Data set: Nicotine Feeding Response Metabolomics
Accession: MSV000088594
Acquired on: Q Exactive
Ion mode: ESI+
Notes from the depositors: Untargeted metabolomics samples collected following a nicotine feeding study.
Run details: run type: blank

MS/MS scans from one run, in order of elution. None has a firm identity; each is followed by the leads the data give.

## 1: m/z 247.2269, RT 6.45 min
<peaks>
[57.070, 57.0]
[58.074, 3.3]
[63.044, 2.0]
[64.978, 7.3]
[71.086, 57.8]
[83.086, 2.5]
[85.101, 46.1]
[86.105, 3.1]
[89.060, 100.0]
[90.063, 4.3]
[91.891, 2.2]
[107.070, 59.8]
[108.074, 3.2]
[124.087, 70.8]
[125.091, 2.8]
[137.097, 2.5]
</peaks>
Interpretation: Tentatively 2-(2-decoxyethoxy)ethanol, CCCCCCCCCCOCCOCCO or a related isomer (C14H30O3, [M+H]+). Confidence 0.55.
Structure candidates for C14H30O3 [M+H]+, most likely first: 2-(2-decoxyethoxy)ethanol, CCCCCCCCCCOCCOCCO (55%); 2-[2-(8-methylnonoxy)ethoxy]ethanol, CC(C)CCCCCCCOCCOCCO (7%); 2-[2-(7-methylnonoxy)ethoxy]ethanol, CCC(C)CCCCCCOCCOCCO (6%); something else (32%)
Peaks: 57.070 = C4H9+; 71.086 = C5H11+; 85.101 = C6H13+; 107.070 = C4H11O3+

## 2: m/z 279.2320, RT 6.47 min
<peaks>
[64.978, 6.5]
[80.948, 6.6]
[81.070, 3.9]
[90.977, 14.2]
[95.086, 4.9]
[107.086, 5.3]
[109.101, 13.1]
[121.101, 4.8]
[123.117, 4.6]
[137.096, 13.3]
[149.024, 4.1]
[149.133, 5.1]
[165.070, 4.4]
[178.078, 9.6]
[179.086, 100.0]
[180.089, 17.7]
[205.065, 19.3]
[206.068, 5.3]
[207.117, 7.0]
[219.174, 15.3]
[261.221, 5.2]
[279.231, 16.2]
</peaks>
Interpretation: Ion formula probably C18H31O2+. Much of the strong signal is not assigned to this ion.

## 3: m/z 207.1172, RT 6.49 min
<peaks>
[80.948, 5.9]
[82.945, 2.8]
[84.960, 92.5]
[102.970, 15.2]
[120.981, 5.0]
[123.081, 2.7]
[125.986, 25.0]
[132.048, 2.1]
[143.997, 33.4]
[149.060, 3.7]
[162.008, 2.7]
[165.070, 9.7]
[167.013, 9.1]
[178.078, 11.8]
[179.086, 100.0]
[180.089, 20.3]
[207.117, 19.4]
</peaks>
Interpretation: Reads as calcium adduct ion (CaC10H19N2+). Confidence 0.59.

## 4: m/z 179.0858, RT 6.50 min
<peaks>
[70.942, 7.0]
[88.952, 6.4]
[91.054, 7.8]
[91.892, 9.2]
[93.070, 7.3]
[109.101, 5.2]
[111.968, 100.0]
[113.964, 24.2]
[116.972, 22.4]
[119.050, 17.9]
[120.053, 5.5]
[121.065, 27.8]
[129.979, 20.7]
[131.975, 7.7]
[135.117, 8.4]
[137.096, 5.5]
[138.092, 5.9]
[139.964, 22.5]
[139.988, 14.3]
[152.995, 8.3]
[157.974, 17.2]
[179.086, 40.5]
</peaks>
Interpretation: Likely inorganic or metal-containing ion. Confidence 0.80.

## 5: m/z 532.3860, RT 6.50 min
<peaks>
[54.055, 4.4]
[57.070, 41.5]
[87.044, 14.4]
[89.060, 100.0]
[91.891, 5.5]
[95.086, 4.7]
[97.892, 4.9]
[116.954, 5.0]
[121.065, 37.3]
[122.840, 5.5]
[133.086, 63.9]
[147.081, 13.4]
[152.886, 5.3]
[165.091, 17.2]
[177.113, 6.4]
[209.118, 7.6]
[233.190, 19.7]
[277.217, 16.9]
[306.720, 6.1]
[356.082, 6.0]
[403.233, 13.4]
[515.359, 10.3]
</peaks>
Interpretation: Likely CC(C)(C)CC(C)(C)c1ccc(OCCOCCOCCOCCOCCOCCOCCO)cc1 (C28H50O8, [M+NH4]+). Confidence 0.77.
Structure candidates for C28H50O8 [M+NH4]+, most likely first: CC(C)(C)CC(C)(C)c1ccc(OCCOCCOCCOCCOCCOCCOCCO)cc1 (77%); something else (23%)
Peaks: 57.070 = C4H9+ (*C(C)(C)C); 87.044 = C4H7O2+; 95.086 = C7H11+; 121.065 = C8H9O+; 147.081 = C10H11O+; 165.091 = C10H13O2+; 209.118 = C12H17O3+; 233.190 = C16H25O+ (*CCOc1ccc(C(C)(C)CC(C)(C)C)cc1); 277.217 = C18H29O2+ (*CCOCCOc1ccc(C(C)(C)CC(C)(C)C)cc1); 403.233 = C20H35O8+ (*c1ccc(OCCOCCOCCOCCOCCOCCOCCO)cc1); 515.359 = C28H51O8+

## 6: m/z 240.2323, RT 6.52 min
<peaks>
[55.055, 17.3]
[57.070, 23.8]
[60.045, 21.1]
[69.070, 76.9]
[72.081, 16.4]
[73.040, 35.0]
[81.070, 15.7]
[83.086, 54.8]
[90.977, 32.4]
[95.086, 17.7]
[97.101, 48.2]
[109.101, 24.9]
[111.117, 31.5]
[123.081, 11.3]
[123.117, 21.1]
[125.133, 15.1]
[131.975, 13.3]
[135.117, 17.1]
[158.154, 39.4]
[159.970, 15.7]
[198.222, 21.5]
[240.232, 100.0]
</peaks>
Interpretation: Ion formula probably C15H30NO+. Confidence 0.65.
Peaks: 55.055 = C4H7+; 57.070 = C4H9+; 60.045 = C2H6NO+; 69.070 = C5H9+; 72.081 = C4H10N+; 81.070 = C6H9+; 83.086 = C6H11+; 95.086 = C7H11+; 97.101 = C7H13+; 109.101 = C8H13+; 111.117 = C8H15+; 123.117 = C9H15+; 125.133 = C9H17+; 158.154 = C9H20NO+; 198.222 = C13H28N+; 240.232 = C15H30NO+ precursor

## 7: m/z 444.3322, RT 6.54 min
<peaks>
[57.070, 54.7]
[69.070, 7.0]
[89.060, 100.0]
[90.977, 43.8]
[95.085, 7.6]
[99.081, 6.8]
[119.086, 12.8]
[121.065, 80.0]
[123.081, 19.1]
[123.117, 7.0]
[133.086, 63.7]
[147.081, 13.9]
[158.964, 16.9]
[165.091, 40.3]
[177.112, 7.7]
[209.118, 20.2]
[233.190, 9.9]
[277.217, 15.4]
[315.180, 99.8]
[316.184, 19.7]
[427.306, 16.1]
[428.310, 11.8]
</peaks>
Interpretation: Likely CC(C)(C)CC(C)(C)c1ccc(OCCOCCOCCOCCOCCO)cc1 (C24H42O6, [M+NH4]+). Confidence 0.74.
Structure candidates for C24H42O6 [M+NH4]+, most likely first: CC(C)(C)CC(C)(C)c1ccc(OCCOCCOCCOCCOCCO)cc1 (74%); something else (26%)
Peaks: 57.070 = C4H9+ (*C(C)(C)C); 69.070 = C5H9+; 95.085 = C7H11+; 99.081 = C6H11O+; 119.086 = C9H11+; 121.065 = C8H9O+; 123.117 = C9H15+; 147.081 = C10H11O+; 165.091 = C10H13O2+; 209.118 = C12H17O3+; 233.190 = C16H25O+ (*CCOc1ccc(C(C)(C)CC(C)(C)C)cc1); 315.180 = C16H27O6+ (*c1ccc(OCCOCCOCCOCCOCCO)cc1); 427.306 = C24H43O6+

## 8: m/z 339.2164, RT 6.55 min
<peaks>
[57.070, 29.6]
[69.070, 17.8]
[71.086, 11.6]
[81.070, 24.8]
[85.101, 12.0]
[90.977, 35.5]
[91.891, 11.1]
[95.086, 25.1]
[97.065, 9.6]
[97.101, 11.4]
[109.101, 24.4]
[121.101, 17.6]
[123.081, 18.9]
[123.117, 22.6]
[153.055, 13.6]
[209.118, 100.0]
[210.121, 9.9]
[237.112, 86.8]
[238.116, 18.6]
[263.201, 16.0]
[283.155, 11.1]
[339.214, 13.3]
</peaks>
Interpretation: Ion formula probably C19H31O5+. Confidence 0.57.
Peaks: 57.070 = C4H9+; 69.070 = C5H9+; 71.086 = C5H11+; 81.070 = C6H9+; 85.101 = C6H13+; 95.086 = C7H11+; 97.065 = C6H9O+; 97.101 = C7H13+; 109.101 = C8H13+; 121.101 = C9H13+; 123.117 = C9H15+; 153.055 = C8H9O3+; 209.118 = C12H17O3+; 237.112 = C13H17O4+; 263.201 = C17H27O2+; 283.155 = C15H23O5+; 339.214 = C19H31O5+ precursor

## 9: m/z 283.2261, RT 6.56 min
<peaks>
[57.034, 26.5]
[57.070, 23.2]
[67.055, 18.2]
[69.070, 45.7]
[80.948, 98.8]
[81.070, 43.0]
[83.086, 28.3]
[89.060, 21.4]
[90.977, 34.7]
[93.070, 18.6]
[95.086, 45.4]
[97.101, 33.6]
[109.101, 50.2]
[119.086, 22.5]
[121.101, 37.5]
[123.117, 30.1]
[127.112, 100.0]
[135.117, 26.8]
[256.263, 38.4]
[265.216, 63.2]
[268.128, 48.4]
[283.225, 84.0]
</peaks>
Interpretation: Neutral losses: H2O to 265.216. Low-mass fragments fit 135.117 C10H15+, 127.112 C8H15O+, 123.117 C9H15+, 121.101 C9H13+, 109.101 C8H13+, 97.101 C7H13+, 95.086 C7H11+, 93.070 C7H9+, 89.060 C4H9O2+, 83.086 C6H11+, 81.070 C6H9+, 69.070 C5H9+, 67.055 C5H7+, 57.070 C4H9+, 57.034 C3H5O+.

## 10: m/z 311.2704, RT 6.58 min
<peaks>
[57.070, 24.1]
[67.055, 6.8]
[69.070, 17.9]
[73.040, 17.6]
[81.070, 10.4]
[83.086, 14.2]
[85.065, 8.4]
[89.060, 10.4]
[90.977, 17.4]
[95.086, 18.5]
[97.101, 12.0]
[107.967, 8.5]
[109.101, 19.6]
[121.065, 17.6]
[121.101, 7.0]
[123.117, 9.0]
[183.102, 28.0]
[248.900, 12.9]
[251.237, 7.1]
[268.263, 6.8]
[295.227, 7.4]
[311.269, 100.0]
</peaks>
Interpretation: Low-mass fragments fit 123.117 C9H15+, 121.101 C9H13+, 109.101 C8H13+, 97.101 C7H13+, 95.086 C7H11+, 89.060 C4H9O2+, 85.065 C5H9O+, 83.086 C6H11+, 81.070 C6H9+, 73.040 C2H5N2O+, 69.070 C5H9+, 67.055 C5H7+, 57.070 C4H9+.

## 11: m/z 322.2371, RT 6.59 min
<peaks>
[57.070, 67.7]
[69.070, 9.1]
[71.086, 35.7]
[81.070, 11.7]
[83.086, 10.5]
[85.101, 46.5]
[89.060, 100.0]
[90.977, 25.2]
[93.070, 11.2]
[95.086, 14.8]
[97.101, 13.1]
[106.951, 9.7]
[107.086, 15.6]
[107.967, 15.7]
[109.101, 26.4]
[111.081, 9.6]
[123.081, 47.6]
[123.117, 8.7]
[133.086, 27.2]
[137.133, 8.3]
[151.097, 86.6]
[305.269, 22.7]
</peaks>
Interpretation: Ion C19H32NO3+, likely [M+NH4]+ of C19H28O3; structure open. Confidence 0.86.
Peaks: 57.070 = C4H9+; 69.070 = C5H9+; 71.086 = C5H11+; 81.070 = C6H9+; 83.086 = C6H11+; 85.101 = C6H13+; 93.070 = C7H9+; 95.086 = C7H11+; 97.101 = C7H13+; 107.086 = C8H11+; 109.101 = C8H13+; 111.081 = C7H11O+; 123.117 = C9H15+; 137.133 = C10H17+

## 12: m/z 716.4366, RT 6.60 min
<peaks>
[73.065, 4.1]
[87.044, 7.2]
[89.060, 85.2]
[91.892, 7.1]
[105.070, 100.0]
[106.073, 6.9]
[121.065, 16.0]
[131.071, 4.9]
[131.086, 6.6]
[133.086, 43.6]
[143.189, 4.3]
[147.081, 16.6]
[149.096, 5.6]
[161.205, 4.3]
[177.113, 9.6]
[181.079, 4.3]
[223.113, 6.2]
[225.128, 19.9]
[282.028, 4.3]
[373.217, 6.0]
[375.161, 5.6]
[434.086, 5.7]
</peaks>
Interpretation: Ion formula probably C40H62NO10+. Confidence 0.57.
Peaks: 73.065 = C4H9O+; 87.044 = C4H7O2+; 105.070 = C8H9+; 121.065 = C8H9O+; 131.071 = C6H11O3+; 131.086 = C10H11+; 147.081 = C10H11O+; 149.096 = C10H13O+; 223.113 = C16H15O+; 225.128 = C16H17O+; 373.217 = C26H29O2+

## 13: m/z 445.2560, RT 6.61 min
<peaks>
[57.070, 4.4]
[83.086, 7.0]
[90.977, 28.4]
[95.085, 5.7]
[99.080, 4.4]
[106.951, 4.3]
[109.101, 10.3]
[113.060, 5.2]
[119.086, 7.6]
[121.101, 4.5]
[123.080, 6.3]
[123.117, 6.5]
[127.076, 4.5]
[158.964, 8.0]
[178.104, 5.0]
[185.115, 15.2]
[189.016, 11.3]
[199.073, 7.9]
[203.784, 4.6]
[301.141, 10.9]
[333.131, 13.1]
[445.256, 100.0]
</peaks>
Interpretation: Ion formula probably C24H38NaO6+. Confidence 0.72.
Peaks: 57.070 = C4H9+; 83.086 = C6H11+; 95.085 = C7H11+; 99.080 = C6H11O+; 109.101 = C8H13+; 113.060 = C6H9O2+; 119.086 = C9H11+; 121.101 = C9H13+; 123.117 = C9H15+; 127.076 = C7H11O2+; 185.115 = C8H18NaO3+; 189.016 = C8H6NaO4+; 199.073 = C11H12NaO2+; 301.141 = C16H22NaO4+; 333.131 = C16H22NaO6+; 445.256 = C24H38NaO6+ precursor

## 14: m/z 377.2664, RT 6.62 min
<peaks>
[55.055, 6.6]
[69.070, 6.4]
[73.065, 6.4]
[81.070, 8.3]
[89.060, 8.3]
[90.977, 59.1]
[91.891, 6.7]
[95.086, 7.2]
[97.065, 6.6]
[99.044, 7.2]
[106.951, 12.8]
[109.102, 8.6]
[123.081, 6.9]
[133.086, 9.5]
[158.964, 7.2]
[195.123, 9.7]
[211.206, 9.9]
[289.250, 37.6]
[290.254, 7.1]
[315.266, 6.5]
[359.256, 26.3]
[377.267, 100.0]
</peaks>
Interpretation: Ion formula probably C21H38NaO4+. Confidence 0.78.
Structure candidates for C21H38O4 [M+Na]+, most likely first: Rioprostil, CCCCC(C)(O)CC=CC1C(O)CC(=O)C1CCCCCCCO (46%); something else (54%)
Peaks: 55.055 = C4H7+; 69.070 = C5H9+; 73.065 = C4H9O+; 81.070 = C6H9+; 95.086 = C7H11+; 97.065 = C6H9O+; 99.044 = C5H7O2+; 109.102 = C8H13+; 211.206 = C14H27O+; 289.250 = C18H34NaO+; 315.266 = C20H36NaO+; 359.256 = C21H36NaO3+; 377.267 = C21H38NaO4+ precursor

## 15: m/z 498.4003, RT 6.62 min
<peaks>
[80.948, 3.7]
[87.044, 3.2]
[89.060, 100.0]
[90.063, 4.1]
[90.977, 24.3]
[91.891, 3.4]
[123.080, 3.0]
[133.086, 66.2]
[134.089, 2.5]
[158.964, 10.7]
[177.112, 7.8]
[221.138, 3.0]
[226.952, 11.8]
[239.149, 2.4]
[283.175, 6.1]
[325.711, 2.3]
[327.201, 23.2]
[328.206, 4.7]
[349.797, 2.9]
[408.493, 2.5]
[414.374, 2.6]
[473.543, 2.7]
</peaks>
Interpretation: Tentatively CCCCCCCCCCCOCCOCCOCCOCCOCCOCCOCCO or a related isomer (C25H52O8, [M+NH4]+). Confidence 0.65.
Structure candidates for C25H52O8 [M+NH4]+, most likely first: CCCCCCCCCCCOCCOCCOCCOCCOCCOCCOCCO (65%); something else (35%)
Peaks: 89.060 = C4H9O2+; 133.086 = C6H13O3+; 177.112 = C8H17O4+; 283.175 = C12H27O7+; 327.201 = C14H31O8+

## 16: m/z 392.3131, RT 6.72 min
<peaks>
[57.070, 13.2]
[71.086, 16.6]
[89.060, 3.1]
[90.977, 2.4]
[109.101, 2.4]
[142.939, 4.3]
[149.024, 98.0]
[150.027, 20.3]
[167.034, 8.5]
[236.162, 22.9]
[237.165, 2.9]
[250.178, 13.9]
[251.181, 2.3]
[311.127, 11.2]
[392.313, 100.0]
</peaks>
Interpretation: The ion is C22H43NNaO3+. Another ion of the same compound would help confirm this.

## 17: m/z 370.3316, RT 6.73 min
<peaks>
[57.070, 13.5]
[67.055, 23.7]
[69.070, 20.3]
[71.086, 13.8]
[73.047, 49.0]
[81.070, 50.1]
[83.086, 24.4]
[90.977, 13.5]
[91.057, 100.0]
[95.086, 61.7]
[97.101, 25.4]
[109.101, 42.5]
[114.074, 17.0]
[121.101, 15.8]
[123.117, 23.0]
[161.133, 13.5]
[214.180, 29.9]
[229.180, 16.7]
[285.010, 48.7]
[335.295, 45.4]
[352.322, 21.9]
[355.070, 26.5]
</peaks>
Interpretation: The ion is C22H44NO3+. Confidence 0.98.
Peaks: 57.070 = C4H9+; 67.055 = C5H7+; 69.070 = C5H9+; 71.086 = C5H11+; 81.070 = C6H9+; 83.086 = C6H11+; 95.086 = C7H11+; 97.101 = C7H13+; 109.101 = C8H13+; 121.101 = C9H13+; 123.117 = C9H15+; 161.133 = C12H17+; 214.180 = C12H24NO2+; 229.180 = C13H25O3+; 335.295 = C22H39O2+; 352.322 = C22H42NO2+

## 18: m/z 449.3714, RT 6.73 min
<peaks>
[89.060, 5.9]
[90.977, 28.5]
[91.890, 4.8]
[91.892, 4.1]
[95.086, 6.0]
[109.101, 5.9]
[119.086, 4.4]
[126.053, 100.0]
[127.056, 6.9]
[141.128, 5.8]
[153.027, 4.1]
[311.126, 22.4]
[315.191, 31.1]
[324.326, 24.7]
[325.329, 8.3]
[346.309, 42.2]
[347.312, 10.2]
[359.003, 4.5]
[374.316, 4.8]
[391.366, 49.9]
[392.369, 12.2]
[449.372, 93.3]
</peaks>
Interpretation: Tentatively carboxymethyl-dimethyl-[3-(octadecanoylamino)propyl]azanium, CCCCCCCCCCCCCCCCCC(=O)NCCC[N+](C)(C)CC(=O)[O-] or a related isomer (C25H50N2O3, [M+Na]+). This scan alone may not settle the call. Confidence 0.52.
Structure candidates for C25H50N2O3 [M+Na]+, most likely first: carboxymethyl-dimethyl-[3-(octadecanoylamino)propyl]azanium, CCCCCCCCCCCCCCCCCC(=O)NCCC[N+](C)(C)CC(=O)[O-] (52%); something else (48%)
Peaks: 95.086 = C7H11+; 109.101 = C8H13+; 119.086 = C9H11+; 126.053 = C4H9NNaO2+; 141.128 = C9H17O+; 153.027 = C4H6N2NaO3+; 324.326 = C21H42NO+; 346.309 = C21H41NNaO+; 391.366 = C23H48N2NaO+; 449.372 = C25H50N2NaO3+ precursor

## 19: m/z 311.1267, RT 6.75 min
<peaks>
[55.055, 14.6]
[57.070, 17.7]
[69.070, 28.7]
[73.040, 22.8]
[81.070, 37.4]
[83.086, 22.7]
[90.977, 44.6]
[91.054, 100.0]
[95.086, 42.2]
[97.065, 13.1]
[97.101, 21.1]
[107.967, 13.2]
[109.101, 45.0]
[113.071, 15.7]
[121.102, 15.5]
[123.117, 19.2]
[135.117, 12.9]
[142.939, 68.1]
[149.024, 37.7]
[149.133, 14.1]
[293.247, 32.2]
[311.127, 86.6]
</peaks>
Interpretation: Low-mass fragments fit 149.133 C11H17+, 135.117 C10H15+, 123.117 C9H15+, 121.102 C9H13+, 113.071 C5H9N2O+, 109.101 C8H13+, 97.101 C7H13+, 97.065 C6H9O+, 95.086 C7H11+, 91.054 C7H7+, 83.086 C6H11+, 81.070 C6H9+, 73.040 C2H5N2O+, 69.070 C5H9+, 57.070 C4H9+, 55.055 C4H7+.

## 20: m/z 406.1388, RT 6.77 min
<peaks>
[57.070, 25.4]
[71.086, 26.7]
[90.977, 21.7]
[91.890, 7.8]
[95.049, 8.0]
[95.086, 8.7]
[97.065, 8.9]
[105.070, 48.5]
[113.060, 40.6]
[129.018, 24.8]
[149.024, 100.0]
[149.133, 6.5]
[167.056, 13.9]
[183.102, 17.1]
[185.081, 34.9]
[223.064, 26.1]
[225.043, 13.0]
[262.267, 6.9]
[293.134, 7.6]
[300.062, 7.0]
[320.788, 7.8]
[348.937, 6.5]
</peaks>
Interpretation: Low-mass fragments fit 149.133 C11H17+, 129.018 C5H5O4+, 113.060 C6H9O2+, 105.070 C8H9+, 97.065 C6H9O+, 95.086 C7H11+, 95.049 C6H7O+, 71.086 C5H11+, 57.070 C4H9+.

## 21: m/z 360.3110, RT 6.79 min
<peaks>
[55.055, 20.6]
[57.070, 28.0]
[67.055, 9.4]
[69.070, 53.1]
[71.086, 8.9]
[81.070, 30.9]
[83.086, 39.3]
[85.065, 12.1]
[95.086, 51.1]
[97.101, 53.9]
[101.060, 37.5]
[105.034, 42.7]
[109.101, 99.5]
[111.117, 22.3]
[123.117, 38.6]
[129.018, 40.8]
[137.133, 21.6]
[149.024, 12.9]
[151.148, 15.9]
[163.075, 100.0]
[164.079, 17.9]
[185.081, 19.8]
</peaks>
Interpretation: Ion C20H42NO4+, likely [M+NH4]+ of C20H38O4; structure open. Confidence 0.84.
Peaks: 55.055 = C4H7+; 57.070 = C4H9+; 67.055 = C5H7+; 69.070 = C5H9+; 71.086 = C5H11+; 81.070 = C6H9+; 83.086 = C6H11+; 85.065 = C5H9O+; 95.086 = C7H11+; 97.101 = C7H13+; 101.060 = C5H9O2+; 105.034 = C7H5O+; 109.101 = C8H13+; 111.117 = C8H15+; 123.117 = C9H15+; 137.133 = C10H17+; 151.148 = C11H19+

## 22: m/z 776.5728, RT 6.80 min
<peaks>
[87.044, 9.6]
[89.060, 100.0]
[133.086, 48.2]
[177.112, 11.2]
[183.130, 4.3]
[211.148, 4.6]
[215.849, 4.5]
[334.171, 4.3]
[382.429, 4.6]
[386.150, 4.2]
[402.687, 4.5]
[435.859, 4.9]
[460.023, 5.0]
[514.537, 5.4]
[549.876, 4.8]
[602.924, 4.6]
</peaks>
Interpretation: Ion formula probably C38H82NO14+. Confidence 0.59.
Structure candidates for C38H78O14 [M+NH4]+, most likely first: CCCCCCCCCCCCOCCOCCOCCOCCOCCOCCOCCOCCOCCOCCOCCOCCOCCO (46%); something else (54%)
Peaks: 87.044 = C4H7O2+; 89.060 = C4H9O2+; 133.086 = C6H13O3+; 177.112 = C8H17O4+; 211.148 = C16H19+; 514.537 = C36H68N+
